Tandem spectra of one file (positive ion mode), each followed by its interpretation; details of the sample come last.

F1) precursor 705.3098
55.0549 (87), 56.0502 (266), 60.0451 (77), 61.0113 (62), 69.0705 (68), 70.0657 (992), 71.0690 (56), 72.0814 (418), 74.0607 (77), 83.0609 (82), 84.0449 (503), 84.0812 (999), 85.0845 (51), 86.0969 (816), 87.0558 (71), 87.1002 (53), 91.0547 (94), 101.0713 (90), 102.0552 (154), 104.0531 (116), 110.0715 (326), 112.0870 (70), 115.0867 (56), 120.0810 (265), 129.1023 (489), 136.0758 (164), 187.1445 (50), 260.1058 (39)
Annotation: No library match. Ranked ion formulas (unconfirmed): C38H49N4O5S2+ 0.12. Low-mass fragments fit 120.0810 C8H10N+, 115.0867 C5H11N2O+, 112.0870 C5H10N3+, 110.0715 C5H8N3+, 102.0552 C4H8NO2+, 101.0713 C4H9N2O+, 91.0547 C7H7+, 87.0558 C3H7N2O+, 86.0969 C5H12N+, 84.0812 C5H10N+, 84.0449 C4H6NO+, 83.0609 C4H7N2+, 74.0607 C3H8NO+, 72.0814 C4H10N+, 70.0657 C4H8N+, 69.0705 C5H9+, 60.0451 C2H6NO+, 56.0502 C3H6N+, 55.0549 C4H7+. Possible markers: 120.0810 (phenylalanine immonium), 110.0715 (histidine immonium), 84.0812 (lysine or pipecolate immonium). Eluted at 6.0 min.

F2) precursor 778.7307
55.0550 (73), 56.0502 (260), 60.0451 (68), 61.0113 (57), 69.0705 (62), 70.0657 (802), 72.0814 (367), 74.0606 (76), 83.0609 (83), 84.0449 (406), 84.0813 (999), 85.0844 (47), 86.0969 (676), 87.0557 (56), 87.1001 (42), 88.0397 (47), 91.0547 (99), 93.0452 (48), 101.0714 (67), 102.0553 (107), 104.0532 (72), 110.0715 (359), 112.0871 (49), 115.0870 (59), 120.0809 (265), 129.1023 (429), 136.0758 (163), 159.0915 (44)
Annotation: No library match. Formula: undetermined. Low-mass fragments fit 120.0809 C8H10N+, 115.0870 C5H11N2O+, 110.0715 C5H8N3+, 102.0553 C4H8NO2+, 101.0714 C4H9N2O+, 91.0547 C7H7+, 87.0557 C3H7N2O+, 86.0969 C5H12N+, 84.0813 C5H10N+, 84.0449 C4H6NO+, 83.0609 C4H7N2+, 74.0606 C3H8NO+, 72.0814 C4H10N+, 70.0657 C4H8N+, 69.0705 C5H9+, 60.0451 C2H6NO+, 56.0502 C3H6N+, 55.0550 C4H7+. Possible markers: 120.0809 (phenylalanine immonium), 110.0715 (histidine immonium), 86.0969 (leucine or isoleucine immonium). Eluted at 6.1 min.

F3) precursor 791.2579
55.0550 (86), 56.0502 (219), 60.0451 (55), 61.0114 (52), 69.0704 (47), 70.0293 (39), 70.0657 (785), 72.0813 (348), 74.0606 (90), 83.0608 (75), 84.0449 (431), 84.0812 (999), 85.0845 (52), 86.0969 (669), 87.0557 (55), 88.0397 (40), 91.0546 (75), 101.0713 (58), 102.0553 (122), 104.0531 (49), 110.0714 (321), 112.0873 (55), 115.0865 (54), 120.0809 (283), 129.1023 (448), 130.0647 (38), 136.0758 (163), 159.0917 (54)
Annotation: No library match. Formula: undetermined. Low-mass fragments fit 159.0917 C10H11N2+, 120.0809 C8H10N+, 115.0865 C5H11N2O+, 110.0714 C5H8N3+, 102.0553 C4H8NO2+, 101.0713 C4H9N2O+, 91.0546 C7H7+, 87.0557 C3H7N2O+, 86.0969 C5H12N+, 84.0812 C5H10N+, 84.0449 C4H6NO+, 83.0608 C4H7N2+, 74.0606 C3H8NO+, 72.0813 C4H10N+, 70.0657 C4H8N+, 60.0451 C2H6NO+, 56.0502 C3H6N+, 55.0550 C4H7+. Possible markers: 120.0809 (phenylalanine immonium), 110.0714 (histidine immonium), 86.0969 (leucine or isoleucine immonium). Eluted at 6.1 min.

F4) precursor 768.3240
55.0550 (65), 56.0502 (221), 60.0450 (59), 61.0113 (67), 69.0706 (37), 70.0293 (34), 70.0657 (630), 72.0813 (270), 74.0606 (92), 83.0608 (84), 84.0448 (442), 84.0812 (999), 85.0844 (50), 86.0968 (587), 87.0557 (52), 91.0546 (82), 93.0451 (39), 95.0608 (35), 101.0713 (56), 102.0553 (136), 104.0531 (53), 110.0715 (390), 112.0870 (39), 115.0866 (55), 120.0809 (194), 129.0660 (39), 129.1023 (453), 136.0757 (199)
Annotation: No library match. Formula: undetermined. Low-mass fragments fit 120.0809 C8H10N+, 115.0866 C5H11N2O+, 110.0715 C5H8N3+, 102.0553 C4H8NO2+, 101.0713 C4H9N2O+, 91.0546 C7H7+, 87.0557 C3H7N2O+, 86.0968 C5H12N+, 84.0812 C5H10N+, 84.0448 C4H6NO+, 83.0608 C4H7N2+, 74.0606 C3H8NO+, 72.0813 C4H10N+, 70.0657 C4H8N+, 60.0450 C2H6NO+, 56.0502 C3H6N+, 55.0550 C4H7+. Possible markers: 120.0809 (phenylalanine immonium), 110.0715 (histidine immonium), 86.0968 (leucine or isoleucine immonium). Eluted at 6.1 min.

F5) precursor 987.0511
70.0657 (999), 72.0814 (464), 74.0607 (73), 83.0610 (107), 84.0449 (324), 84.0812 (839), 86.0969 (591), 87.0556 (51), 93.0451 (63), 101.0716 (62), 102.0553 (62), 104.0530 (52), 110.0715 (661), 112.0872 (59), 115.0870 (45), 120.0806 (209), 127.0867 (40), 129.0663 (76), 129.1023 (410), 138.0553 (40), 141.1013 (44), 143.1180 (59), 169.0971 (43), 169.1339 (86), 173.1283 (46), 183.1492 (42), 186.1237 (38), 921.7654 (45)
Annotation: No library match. Formula: undetermined. Low-mass fragments fit 129.0663 C5H9N2O2+, 120.0806 C8H10N+, 112.0872 C5H10N3+, 110.0715 C5H8N3+, 102.0553 C4H8NO2+, 101.0716 C4H9N2O+, 93.0451 C5H5N2+, 87.0556 C3H7N2O+, 86.0969 C5H12N+, 84.0812 C5H10N+, 84.0449 C4H6NO+, 83.0610 C4H7N2+, 74.0607 C3H8NO+, 72.0814 C4H10N+, 70.0657 C4H8N+. Possible markers: 120.0806 (phenylalanine immonium), 110.0715 (histidine immonium), 86.0969 (leucine or isoleucine immonium). Eluted at 6.2 min.

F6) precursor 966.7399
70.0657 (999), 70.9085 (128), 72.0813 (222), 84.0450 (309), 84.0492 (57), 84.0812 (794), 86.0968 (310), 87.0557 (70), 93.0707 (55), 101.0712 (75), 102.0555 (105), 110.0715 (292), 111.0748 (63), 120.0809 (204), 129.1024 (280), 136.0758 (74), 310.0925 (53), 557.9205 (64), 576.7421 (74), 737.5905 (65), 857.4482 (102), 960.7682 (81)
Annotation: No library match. Formula: undetermined. Low-mass fragments fit 120.0809 C8H10N+, 110.0715 C5H8N3+, 102.0555 C4H8NO2+, 101.0712 C4H9N2O+, 93.0707 C7H9+, 87.0557 C3H7N2O+, 86.0968 C5H12N+, 84.0812 C5H10N+, 84.0450 C4H6NO+, 72.0813 C4H10N+, 70.0657 C4H8N+. Possible markers: 120.0809 (phenylalanine immonium), 110.0715 (histidine immonium), 86.0968 (leucine or isoleucine immonium). Eluted at 6.2 min.

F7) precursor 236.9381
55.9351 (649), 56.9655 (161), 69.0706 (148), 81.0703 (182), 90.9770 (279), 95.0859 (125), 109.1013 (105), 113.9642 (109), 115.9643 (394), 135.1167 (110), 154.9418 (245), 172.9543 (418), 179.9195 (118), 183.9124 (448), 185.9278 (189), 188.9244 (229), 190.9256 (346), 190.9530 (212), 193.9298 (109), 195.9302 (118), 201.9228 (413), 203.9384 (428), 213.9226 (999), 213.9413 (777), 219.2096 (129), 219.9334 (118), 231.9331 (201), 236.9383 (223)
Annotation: Reads as inorganic or metal-containing ion. Eluted at 6.7 min.

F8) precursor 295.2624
55.0550 (770, C4H7+), 57.0706 (339, C4H9+), 67.0548 (582, C5H7+), 69.0705 (948, C5H9+), 71.0860 (197, C5H11+), 79.0548 (339, C6H7+), 81.0704 (896, C6H9+), 83.0861 (760, C6H11+), 91.0547 (251, C7H7+), 93.0704 (383, C7H9+), 95.0860 (999, C7H11+), 97.1016 (651, C7H13+ (C12H22O2 lost)), 105.0702 (206, C8H9+ (C11H26O2 lost)), 107.0862 (295, C8H11+ (C11H24O2 lost)), 109.1017 (604, C8H13+ (C11H22O2 lost)), 111.1170 (260, C8H15+ (C11H20O2 lost)), 119.0860 (339, C9H11+ (C10H24O2 lost)), 121.1009 (298, C9H13+ (C10H22O2 lost)), 123.1170 (235, C9H15+ (C10H20O2 lost)), 133.1012 (344, C10H13+ (C9H22O2 lost)), 135.1168 (235, C10H15+ (C9H20O2 lost)), 147.1168 (274, C11H15+ (C8H20O2 lost)), 161.1324 (239, C12H17+ (C7H18O2 lost)), 163.1483 (177, C12H19+ (C7H16O2 lost)), 175.1479 (171), 245.2261 (838, C18H29+ (CH6O2 lost)), 263.2366 (914, C18H31O+ (CH4O lost)), 295.2619 (275, precursor)
Annotation: A weak lead: FA 18:1;O methyl ester, C19H36O3, [M+H-H2O]+. Eluted at 6.9 min.

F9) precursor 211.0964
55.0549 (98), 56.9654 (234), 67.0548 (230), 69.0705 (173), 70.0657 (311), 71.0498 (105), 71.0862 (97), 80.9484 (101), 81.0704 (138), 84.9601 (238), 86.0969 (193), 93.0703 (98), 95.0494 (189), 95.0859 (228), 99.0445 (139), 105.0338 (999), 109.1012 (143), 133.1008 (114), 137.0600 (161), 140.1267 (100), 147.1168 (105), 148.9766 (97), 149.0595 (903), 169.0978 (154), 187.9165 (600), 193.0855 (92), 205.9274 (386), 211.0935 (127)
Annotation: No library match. Formula: undetermined. Low-mass fragments fit 169.0978 C8H13N2O2+, 133.1008 C10H13+, 109.1012 C8H13+, 99.0445 C5H7O2+, 95.0859 C7H11+, 93.0703 C7H9+, 81.0704 C6H9+, 71.0862 C5H11+, 71.0498 C4H7O+, 70.0657 C4H8N+, 69.0705 C5H9+, 67.0548 C5H7+, 55.0549 C4H7+. Possible markers: 70.0657 (proline immonium). Eluted at 7.5 min.

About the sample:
Organism: Golden Syrian hamster
Mass spectrometer: Q Exactive Plus
Study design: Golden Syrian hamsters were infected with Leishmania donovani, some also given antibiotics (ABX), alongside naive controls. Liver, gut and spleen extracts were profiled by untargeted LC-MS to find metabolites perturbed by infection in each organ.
Treatment: antibiotics
Health: infected with Leishmania donovani
Material: liver
Method: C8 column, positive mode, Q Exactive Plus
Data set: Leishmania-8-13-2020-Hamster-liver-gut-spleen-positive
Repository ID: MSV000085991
